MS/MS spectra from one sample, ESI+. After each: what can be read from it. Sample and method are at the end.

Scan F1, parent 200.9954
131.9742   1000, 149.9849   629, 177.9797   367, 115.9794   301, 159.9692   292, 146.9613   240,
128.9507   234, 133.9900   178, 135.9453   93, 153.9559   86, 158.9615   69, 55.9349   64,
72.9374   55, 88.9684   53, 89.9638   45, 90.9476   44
Likely inorganic or metal-containing ion. Observed at 5.6 min.

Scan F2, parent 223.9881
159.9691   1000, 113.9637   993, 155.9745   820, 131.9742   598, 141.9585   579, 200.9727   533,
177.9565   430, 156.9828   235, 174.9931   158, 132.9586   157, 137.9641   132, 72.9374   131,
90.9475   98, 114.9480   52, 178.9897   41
Likely inorganic or metal-containing ion. Observed at 5.6 min.

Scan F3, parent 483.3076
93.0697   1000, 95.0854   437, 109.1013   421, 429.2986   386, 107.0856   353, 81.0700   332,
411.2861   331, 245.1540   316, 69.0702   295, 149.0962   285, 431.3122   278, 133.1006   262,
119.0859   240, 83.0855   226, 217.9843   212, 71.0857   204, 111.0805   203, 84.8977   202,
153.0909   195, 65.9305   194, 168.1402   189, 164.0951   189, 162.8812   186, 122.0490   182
Tentative formulas, best first: C23H48O8P+, score 0.46; C28H44NaO5+, score 0.10. Low-mass fragments fit 149.0962 C10H13O+, 133.1006 C10H13+, 119.0859 C9H11+, 111.0805 C7H11O+, 109.1013 C8H13+, 107.0856 C8H11+, 95.0854 C7H11+, 93.0697 C7H9+, 83.0855 C6H11+, 81.0700 C6H9+, 71.0857 C5H11+, 69.0702 C5H9+. Observed at 5.6 min.

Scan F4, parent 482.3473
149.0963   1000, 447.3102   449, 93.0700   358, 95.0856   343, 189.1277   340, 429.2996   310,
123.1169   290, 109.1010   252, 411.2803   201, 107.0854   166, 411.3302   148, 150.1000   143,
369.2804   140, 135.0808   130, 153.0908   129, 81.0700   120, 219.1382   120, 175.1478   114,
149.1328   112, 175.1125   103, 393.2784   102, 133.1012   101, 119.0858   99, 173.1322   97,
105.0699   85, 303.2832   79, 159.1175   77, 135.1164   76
Best ion formula, uncertain: C27H48NO6+. This scan alone may not settle the call. Observed at 5.6 min.
Peaks: 447.3102 C27H43O5+ (loss of H2O + NH3); 429.2996 C27H41O4+ (loss of 2 H2O + NH3); 393.2784 C27H37O2+ (loss of H11NO4); 369.2804 C25H37O2+; 219.1382 C14H19O2+; 189.1277 C13H17O+; 175.1478 C13H19+; 175.1125 C12H15O+; 173.1322 C13H17+; 159.1175 C12H15+; 153.0908 C9H13O2+; 149.1328 C11H17+; 149.0963 C10H13O+; 135.1164 C10H15+; 135.0808 C9H11O+; 133.1012 C10H13+; 123.1169 C9H15+; 119.0858 C9H11+; 109.1010 C8H13+; 107.0854 C8H11+; 105.0699 C8H9+; 95.0856 C7H11+; 93.0700 C7H9+; 81.0700 C6H9+

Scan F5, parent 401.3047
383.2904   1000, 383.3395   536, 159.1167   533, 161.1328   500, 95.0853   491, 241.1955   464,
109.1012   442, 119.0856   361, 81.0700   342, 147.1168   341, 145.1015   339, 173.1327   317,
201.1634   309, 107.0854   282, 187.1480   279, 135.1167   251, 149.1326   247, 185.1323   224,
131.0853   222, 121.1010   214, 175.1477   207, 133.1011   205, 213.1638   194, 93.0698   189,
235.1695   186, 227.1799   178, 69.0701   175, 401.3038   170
Composition C26H41O3+; not identified further. Observed at 5.6 min.
Peaks: 401.3038 C26H41O3+ precursor; 241.1955 C18H25+; 235.1695 C15H23O2+; 227.1799 C17H23+; 213.1638 C16H21+; 201.1634 C15H21+; 187.1480 C14H19+; 185.1323 C14H17+; 175.1477 C13H19+; 173.1327 C13H17+; 161.1328 C12H17+; 159.1167 C12H15+; 149.1326 C11H17+; 147.1168 C11H15+; 145.1015 C11H13+; 135.1167 C10H15+; 133.1011 C10H13+; 131.0853 C10H11+; 121.1010 C9H13+; 119.0856 C9H11+; 109.1012 C8H13+; 107.0854 C8H11+; 95.0853 C7H11+; 93.0698 C7H9+; 81.0700 C6H9+; 69.0701 C5H9+
Chance of each structure: 11% Inecalcitol, CC(CC#CC(C)(C)O)C1CCC2C(=CC=C3CC(O)CC(O)C3)CCCC21C as [M+H]+; 6% Dihomoavicholic acid, CC(CCCCC(=O)O)C1C(O)CC2C3C(O)CC4CC(O)CCC4(C)C3CCC21C as [M+H-2H2O]+; 5% CC(CCCCC(=O)O)C1CCC2C3C(O)C(O)C4CC(O)CCC4(C)C3CCC12C as [M+H-2H2O]+; 78% none of these

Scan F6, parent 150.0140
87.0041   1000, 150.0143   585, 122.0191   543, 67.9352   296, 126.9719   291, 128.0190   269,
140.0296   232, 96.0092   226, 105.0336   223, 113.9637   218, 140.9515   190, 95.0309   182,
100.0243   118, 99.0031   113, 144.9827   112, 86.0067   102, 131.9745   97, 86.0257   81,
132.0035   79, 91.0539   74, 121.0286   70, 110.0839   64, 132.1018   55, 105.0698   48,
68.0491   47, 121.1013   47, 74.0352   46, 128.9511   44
Losses from the precursor: CO to 122.0191. Observed at 5.7 min.

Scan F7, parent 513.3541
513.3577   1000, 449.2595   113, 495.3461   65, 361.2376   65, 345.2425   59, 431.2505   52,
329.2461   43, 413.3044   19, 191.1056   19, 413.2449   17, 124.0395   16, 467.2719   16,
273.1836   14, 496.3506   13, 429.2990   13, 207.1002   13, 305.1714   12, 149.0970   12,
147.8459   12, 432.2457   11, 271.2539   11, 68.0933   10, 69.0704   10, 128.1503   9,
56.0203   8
C30H50NaO5+; most likely C30H50O5 as [M+Na]+. No structure assigned. Observed at 5.7 min.
Peaks: 513.3577 C30H50NaO5+ precursor; 495.3461 C30H48NaO4+ (loss of H2O); 361.2376 C22H33O4+; 345.2425 C22H33O3+; 305.1714 C16H26NaO4+; 149.0970 C10H13O+; 69.0704 C5H9+

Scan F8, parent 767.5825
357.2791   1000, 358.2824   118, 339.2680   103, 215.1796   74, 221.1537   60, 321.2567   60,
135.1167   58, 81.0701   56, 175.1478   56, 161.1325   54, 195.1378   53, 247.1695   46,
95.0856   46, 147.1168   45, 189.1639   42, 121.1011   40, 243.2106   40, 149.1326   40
Tentatively CC(CCC(=O)OC1CCC2(C)C(CCC3C2CC(O)C2(C)C(C(C)CCC(=O)O)CCC32)C1)C1CCC2C3CCC4CC(O)CCC4(C)C3CC(O)C12C or a related isomer (C48H78O7, [M+H]+). Observed at 5.7 min.
Peaks: 357.2791 C24H37O2+; 339.2680 C24H35O+; 321.2567 C24H33+; 247.1695 C16H23O2+; 243.2106 C18H27+; 221.1537 C14H21O2+; 215.1796 C16H23+; 195.1378 C12H19O2+; 189.1639 C14H21+; 175.1478 C13H19+; 161.1325 C12H17+; 149.1326 C11H17+; 147.1168 C11H15+; 135.1167 C10H15+; 121.1011 C9H13+; 95.0856 C7H11+; 81.0701 C6H9+

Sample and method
Sample origin: Rattus norvegicus
Instrument: maXis
Study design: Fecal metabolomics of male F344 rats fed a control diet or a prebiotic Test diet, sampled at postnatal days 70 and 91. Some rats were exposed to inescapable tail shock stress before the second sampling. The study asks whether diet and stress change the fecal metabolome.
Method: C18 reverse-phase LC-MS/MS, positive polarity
Material: feces
Data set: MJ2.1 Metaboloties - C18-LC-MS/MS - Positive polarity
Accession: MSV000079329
